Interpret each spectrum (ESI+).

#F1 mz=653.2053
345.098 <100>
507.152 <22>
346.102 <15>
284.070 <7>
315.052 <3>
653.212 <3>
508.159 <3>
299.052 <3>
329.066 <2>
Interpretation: Tentatively 3',4',5'-Trimethoxytricetin 7-[rhamnosyl-(1->6)-glucoside], COc1cc(-c2cc(=O)c3c(O)cc(OC4OC(COC5OC(C)C(O)C(O)C5O)C(O)C(O)C4O)cc3o2)cc(OC)c1OC or a related isomer (C30H36O16, [M+H]+). Class: Flavonoids. RT 2.5 min.
Annotated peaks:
  653.212: C30H37O16+ (precursor)
  507.152: C24H27O12+ (C6H10O4 lost)
  345.098: C18H17O7+

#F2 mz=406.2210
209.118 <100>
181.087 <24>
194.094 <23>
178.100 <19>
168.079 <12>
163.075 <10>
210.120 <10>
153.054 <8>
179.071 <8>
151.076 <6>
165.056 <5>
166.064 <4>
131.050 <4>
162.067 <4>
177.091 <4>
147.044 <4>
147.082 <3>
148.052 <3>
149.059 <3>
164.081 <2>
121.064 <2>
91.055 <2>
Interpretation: Ion C22H32NO6+, likely [M+NH4]+ of C22H28O6; structure open. RT 3.2 min.
Chance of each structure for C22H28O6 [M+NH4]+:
  COc1cc(C=CCO)ccc1OC(C)Cc1cc(OC)c(OC)c(OC)c1 0.21
  C=CCc1cc(O)c(OC(C)Cc2cc(OC)c(OC)c(OC)c2)c(OC)c1 (in silico) 0.04
  none of these 0.75
Annotated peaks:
  209.118: C12H17O3+ (C10H15NO3 lost)
  181.087: C10H13O3+
  179.071: C10H11O3+
  166.064: C12H8N+
  165.056: C9H9O3+
  163.075: C10H11O2+
  153.054: C8H9O3+
  151.076: C9H11O2+
  131.050: C9H7O+

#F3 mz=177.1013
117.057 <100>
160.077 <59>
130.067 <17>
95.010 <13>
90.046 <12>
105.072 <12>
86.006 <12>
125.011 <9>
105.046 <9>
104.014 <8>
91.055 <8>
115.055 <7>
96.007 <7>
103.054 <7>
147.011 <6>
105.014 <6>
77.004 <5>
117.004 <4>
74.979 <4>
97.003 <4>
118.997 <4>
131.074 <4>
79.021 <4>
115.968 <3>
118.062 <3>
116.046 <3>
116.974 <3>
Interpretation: [M+H]+ of C10H12N2O; probably CC1(C)NC(=O)c2ccccc2N1 or a near isomer. Class: Indoles and derivatives. RT 2.1 min.
Chance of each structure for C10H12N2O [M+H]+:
  CC1(C)NC(=O)c2ccccc2N1 0.44
  4-Hydroxytryptamine, NCCc1c[nH]c2cccc(O)c12 0.05
  none of these 0.51
Annotated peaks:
  160.077: C10H10NO+ (NH3 lost)
  130.067: C9H8N+ (CH5NO lost)
  115.055: C9H7+ (CH6N2O lost)
  105.046: C6H5N2+ (C4H8O lost)
  103.054: C8H7+ (C2H6N2O lost)
  91.055: C7H7+ (C3H6N2O lost)

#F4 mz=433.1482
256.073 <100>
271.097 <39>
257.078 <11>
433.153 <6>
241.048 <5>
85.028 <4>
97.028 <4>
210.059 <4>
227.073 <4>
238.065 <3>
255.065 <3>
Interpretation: Tentatively Homonataloin B, COc1c(O)ccc2c1C(=O)c1c(O)cc(C)cc1C2C1OC(CO)C(O)C(O)C1O (C22H24O9, [M+H]+). Class: Anthracenes. RT 2.4 min.
Chance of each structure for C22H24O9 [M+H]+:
  Homonataloin B, COc1c(O)ccc2c1C(=O)c1c(O)cc(C)cc1C2C1OC(CO)C(O)C(O)C1O 0.63
  none of these 0.37
Annotated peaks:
  433.153: C22H25O9+ (precursor)
  271.097: C16H15O4+ (C6H10O5 lost)
  241.048: C14H9O4+ (C8H16O5 lost)
  85.028: C4H5O2+

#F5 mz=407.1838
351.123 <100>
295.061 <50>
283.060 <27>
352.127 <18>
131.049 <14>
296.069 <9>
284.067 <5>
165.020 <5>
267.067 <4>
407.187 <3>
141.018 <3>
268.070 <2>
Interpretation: Ion C25H27O5+, likely [M+H]+ of C25H26O5; structure open. Class: Isoflavonoids. RT 4.1 min.
Chance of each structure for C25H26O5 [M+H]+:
  isolupalbigenin, CC(C)=CCc1cc(-c2coc3c(CC=C(C)C)c(O)cc(O)c3c2=O)ccc1O 0.14
  lupalbigenin, CC(C)=CCc1cc(-c2coc3cc(O)c(CC=C(C)C)c(O)c3c2=O)ccc1O 0.14
  none of these 0.72
Annotated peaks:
  407.187: C25H27O5+ (precursor)
  351.123: C21H19O5+ (C4H8 lost)
  295.061: C17H11O5+ (C8H16 lost)
  283.060: C16H11O5+ (C9H16 lost)
  267.067: C16H11O4+ (C9H16O lost)
  165.020: C8H5O4+
  131.049: C9H7O+

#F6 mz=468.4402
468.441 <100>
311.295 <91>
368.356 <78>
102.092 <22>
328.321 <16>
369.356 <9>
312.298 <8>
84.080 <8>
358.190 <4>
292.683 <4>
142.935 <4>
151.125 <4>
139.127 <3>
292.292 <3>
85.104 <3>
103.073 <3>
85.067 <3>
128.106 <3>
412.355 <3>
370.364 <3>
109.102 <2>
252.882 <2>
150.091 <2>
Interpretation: Tentatively CCCCCCCCCCCCCCCCCC(=O)OCCN1C(C)(C)CC(O)CC1(C)C or a related isomer (C29H57NO3, [M+H]+). RT 4.4 min.
Chance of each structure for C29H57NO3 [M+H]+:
  CCCCCCCCCCCCCCCCCC(=O)OCCN1C(C)(C)CC(O)CC1(C)C 0.69
  none of these 0.31
Annotated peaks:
  468.441: C29H58NO3+ (precursor)
  369.356: C27H45+ (C2H13NO3 lost)
  368.356: C23H46NO2+ (C6H12O lost)
  328.321: C20H42NO2+ (C9H16O lost)
  311.295: C20H39O2+ (C9H19NO lost)
  102.092: C5H12NO+
  84.080: C5H10N+

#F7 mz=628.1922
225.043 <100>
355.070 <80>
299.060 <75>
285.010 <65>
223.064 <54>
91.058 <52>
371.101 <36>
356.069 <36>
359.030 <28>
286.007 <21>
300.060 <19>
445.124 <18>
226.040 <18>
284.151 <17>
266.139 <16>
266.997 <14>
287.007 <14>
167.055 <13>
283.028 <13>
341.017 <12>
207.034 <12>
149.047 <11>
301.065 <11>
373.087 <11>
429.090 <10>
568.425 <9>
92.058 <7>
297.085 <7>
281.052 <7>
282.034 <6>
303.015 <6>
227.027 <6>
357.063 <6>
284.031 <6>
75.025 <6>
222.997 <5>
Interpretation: Reads as siloxane background ion. RT 5.1 min.

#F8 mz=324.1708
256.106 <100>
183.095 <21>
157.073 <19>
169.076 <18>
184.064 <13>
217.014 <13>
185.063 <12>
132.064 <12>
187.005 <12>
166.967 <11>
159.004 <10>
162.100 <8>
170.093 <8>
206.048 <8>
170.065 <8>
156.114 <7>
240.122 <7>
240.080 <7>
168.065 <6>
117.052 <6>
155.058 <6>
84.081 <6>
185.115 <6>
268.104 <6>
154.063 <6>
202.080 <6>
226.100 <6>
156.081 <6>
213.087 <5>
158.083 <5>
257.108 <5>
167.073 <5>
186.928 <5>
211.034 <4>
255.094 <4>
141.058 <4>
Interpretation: Ion C19H22N3O2+, likely [M+H]+ of C19H21N3O2; structure open. RT 2.8 min.
Annotated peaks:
  256.106: C14H14N3O2+ (C5H8 lost)
  240.080: C13H10N3O2+ (C6H12 lost)
  170.093: C7H12N3O2+ (C12H10 lost)
  169.076: C11H9N2+ (C8H13NO2 lost)
  156.114: C7H14N3O+ (C12H8O lost)
  156.081: C11H10N+ (C8H12N2O2 lost)
  154.063: C6H8N3O2+ (C13H14 lost)
  84.081: C5H10N+

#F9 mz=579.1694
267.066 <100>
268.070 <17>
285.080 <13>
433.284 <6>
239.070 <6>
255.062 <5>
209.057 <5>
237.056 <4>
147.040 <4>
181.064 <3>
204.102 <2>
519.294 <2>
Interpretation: Tentatively Damnacanthol3-O-primeveroside, COc1c(CO)c(OC2OC(COC3OCC(O)C(O)C3O)C(O)C(O)C2O)cc2c1C(=O)c1ccccc1C2=O or a related isomer (C27H30O14, [M+H]+). RT 2.3 min.
Chance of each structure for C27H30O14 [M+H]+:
  Damnacanthol3-O-primeveroside, COc1c(CO)c(OC2OC(COC3OCC(O)C(O)C3O)C(O)C(O)C2O)cc2c1C(=O)c1ccccc1C2=O 0.31
  none of these 0.69
Annotated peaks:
  285.080: C9H17O10+
  267.066: C16H11O4+
  239.070: C15H11O3+

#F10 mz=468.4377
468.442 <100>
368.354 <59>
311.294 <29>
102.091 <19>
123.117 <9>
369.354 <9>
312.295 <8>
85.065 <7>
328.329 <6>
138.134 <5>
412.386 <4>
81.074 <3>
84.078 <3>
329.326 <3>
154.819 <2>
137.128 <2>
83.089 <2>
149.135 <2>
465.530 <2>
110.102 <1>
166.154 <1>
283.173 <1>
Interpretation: [M+H]+ of C29H57NO3; probably CCCCCCCCCCCCCCCCCC(=O)OCCN1C(C)(C)CC(O)CC1(C)C or a near isomer. Class: Fatty Acyls. RT 4.4 min.
Chance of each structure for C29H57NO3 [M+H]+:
  CCCCCCCCCCCCCCCCCC(=O)OCCN1C(C)(C)CC(O)CC1(C)C 0.72
  none of these 0.28
Annotated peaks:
  468.442: C29H58NO3+ (precursor)
  369.354: C27H45+ (C2H13NO3 lost)
  368.354: C23H46NO2+ (C6H12O lost)
  311.294: C20H39O2+ (C9H19NO lost)
  123.117: C9H15+
  102.091: C5H12NO+
  85.065: C5H9O+

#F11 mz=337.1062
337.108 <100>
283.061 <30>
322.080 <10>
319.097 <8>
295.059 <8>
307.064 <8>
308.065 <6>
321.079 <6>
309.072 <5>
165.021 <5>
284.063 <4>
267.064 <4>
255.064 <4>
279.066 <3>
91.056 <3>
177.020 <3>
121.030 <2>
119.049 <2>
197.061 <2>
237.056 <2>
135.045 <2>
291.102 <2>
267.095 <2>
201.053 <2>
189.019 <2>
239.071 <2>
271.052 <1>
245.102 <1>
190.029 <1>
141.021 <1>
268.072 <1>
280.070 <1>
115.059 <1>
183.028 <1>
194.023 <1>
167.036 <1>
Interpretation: Tentatively Alpinumisoflavone, CC1(C)C=Cc2c(cc3occ(-c4ccc(O)cc4)c(=O)c3c2O)O1 or a related isomer (C20H16O5, [M+H]+). RT 3.8 min.
Chance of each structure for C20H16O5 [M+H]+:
  Alpinumisoflavone, CC1(C)C=Cc2c(cc3occ(-c4ccc(O)cc4)c(=O)c3c2O)O1 0.22
  none of these 0.78
Annotated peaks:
  337.108: C20H17O5+ (precursor)
  321.079: C19H13O5+ (CH4 lost)
  319.097: C20H15O4+ (H2O lost)
  295.059: C17H11O5+ (C3H6 lost)
  291.102: C19H15O3+ (CH2O2 lost)
  283.061: C16H11O5+ (C4H6 lost)
  279.066: C17H11O4+ (C3H6O lost)
  267.064: C16H11O4+ (C4H6O lost)
  255.064: C15H11O4+ (C5H6O lost)
  239.071: C15H11O3+ (C5H6O2 lost)
  237.056: C15H9O3+ (C5H8O2 lost)
  201.053: C12H9O3+ (C8H8O2 lost)
  197.061: C13H9O2+ (C7H8O3 lost)
  183.028: C8H7O5+ (C12H10 lost)
  177.020: C9H5O4+ (C11H12O lost)
  135.045: C8H7O2+
  121.030: C7H5O2+
  119.049: C8H7O+

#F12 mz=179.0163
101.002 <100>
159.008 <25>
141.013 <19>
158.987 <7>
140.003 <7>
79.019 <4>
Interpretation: Tentative composition C4H12NaO2S2+. A better scan would help confirm this. RT 0.5 min.
Annotated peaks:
  101.002: C2H6NaOS+ (C2H6OS lost)
  79.019: C2H7OS+ (C2H5NaOS lost)

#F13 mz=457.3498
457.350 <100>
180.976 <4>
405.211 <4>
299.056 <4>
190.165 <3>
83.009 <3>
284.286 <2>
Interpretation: Tentative composition C24H50NaO6+. Another ion of the same compound would help confirm this. RT 4.6 min.

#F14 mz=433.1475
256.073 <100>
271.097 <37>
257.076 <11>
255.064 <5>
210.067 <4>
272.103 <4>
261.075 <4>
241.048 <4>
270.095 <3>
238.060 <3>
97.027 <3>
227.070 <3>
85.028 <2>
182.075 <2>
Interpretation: Tentatively Homonataloin B, COc1c(O)ccc2c1C(=O)c1c(O)cc(C)cc1C2C1OC(CO)C(O)C(O)C1O (C22H24O9, [M+H]+). Class: Anthracenes. RT 2.4 min.
Chance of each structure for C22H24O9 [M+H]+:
  Homonataloin B, COc1c(O)ccc2c1C(=O)c1c(O)cc(C)cc1C2C1OC(CO)C(O)C(O)C1O 0.63
  none of these 0.37
Annotated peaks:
  271.097: C16H15O4+ (C6H10O5 lost)
  255.064: C15H11O4+ (C7H14O5 lost)

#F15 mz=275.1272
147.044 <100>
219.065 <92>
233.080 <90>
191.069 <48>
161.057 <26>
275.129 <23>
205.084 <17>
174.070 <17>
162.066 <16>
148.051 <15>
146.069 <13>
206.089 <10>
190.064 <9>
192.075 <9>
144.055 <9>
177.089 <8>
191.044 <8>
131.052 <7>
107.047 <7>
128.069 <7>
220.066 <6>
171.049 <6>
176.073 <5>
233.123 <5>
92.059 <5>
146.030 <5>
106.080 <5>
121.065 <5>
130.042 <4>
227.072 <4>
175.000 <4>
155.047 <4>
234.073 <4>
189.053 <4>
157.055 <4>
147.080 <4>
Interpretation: Tentatively Rutacultin, C=CC(C)(C)c1cc2cc(OC)c(OC)cc2oc1=O (C16H18O4, [M+H]+). Class: Coumarins and derivatives. RT 3.5 min.
Chance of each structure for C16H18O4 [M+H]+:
  Rutacultin, C=CC(C)(C)c1cc2cc(OC)c(OC)cc2oc1=O 0.69
  none of these 0.31
Annotated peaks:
  275.129: C16H19O4+ (precursor)
  233.080: C13H13O4+ (C3H6 lost)
  227.072: C14H11O3+ (C2H8O lost)
  219.065: C12H11O4+ (C4H8 lost)
  205.084: C12H13O3+ (C4H6O lost)
  191.069: C11H11O3+ (C5H8O lost)
  189.053: C11H9O3+ (C5H10O lost)
  147.080: C10H11O+ (C6H8O3 lost)
  147.044: C9H7O2+ (C7H12O2 lost)
  121.065: C8H9O+ (C8H10O3 lost)
  107.047: C7H7O+ (C9H12O3 lost)

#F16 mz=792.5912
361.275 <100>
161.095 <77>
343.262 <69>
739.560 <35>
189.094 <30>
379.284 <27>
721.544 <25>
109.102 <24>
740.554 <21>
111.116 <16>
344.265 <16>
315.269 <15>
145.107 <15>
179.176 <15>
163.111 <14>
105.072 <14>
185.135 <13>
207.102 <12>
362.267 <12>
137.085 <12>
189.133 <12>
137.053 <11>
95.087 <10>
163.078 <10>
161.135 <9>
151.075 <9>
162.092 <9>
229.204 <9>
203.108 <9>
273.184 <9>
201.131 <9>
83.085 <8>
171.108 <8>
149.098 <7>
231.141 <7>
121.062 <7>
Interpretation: Tentative composition C46H83NO7P+. RT 5.1 min.
Annotated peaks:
  740.554: C42H79NO7P+ (C4H4 lost)
  739.560: C43H80O7P+ (C3H3N lost)
  379.284: C23H39O4+
  362.267: C22H36NO3+
  361.275: C23H37O3+
  343.262: C23H35O2+
  315.269: C22H35O+
  273.184: C18H25O2+
  207.102: C12H15O3+
  203.108: C13H15O2+
  163.111: C11H15O+
  162.092: C10H12NO+
  161.095: C11H13O+
  151.075: C9H11O2+
  111.116: C8H15+
  109.102: C8H13+
  95.087: C7H11+
  83.085: C6H11+

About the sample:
MS platform: Maxis II HD Bruker q-TOF
Run type: standard
Title: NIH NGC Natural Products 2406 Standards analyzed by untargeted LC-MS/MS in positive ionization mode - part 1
